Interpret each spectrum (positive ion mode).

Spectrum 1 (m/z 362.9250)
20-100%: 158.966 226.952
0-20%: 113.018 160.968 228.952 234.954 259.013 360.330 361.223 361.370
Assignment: Reads as inorganic or metal-containing ion. This scan alone may not settle the call. RT 593 s.

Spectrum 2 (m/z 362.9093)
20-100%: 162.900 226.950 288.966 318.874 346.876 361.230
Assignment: Reads as inorganic or metal-containing ion. RT 606 s.

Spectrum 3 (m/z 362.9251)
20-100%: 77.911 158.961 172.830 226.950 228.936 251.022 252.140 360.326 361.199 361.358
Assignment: Reads as inorganic or metal-containing ion. This scan alone may not settle the call. RT 565 s.

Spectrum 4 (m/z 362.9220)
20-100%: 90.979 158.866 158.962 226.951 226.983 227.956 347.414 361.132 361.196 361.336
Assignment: Reads as inorganic or metal-containing ion. This scan alone may not settle the call. RT 578 s.

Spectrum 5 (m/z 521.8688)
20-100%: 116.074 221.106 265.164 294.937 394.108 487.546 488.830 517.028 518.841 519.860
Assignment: Reads as inorganic or metal-containing ion. RT 603 s.

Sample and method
Species: Homo sapiens
MS platform: maXis
Study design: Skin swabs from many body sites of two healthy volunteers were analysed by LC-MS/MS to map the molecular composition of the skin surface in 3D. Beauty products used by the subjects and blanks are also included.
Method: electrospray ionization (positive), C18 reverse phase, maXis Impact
Extract: ethanol-water (1:1)
Material: skin swab
Clinical group: healthy
Dataset: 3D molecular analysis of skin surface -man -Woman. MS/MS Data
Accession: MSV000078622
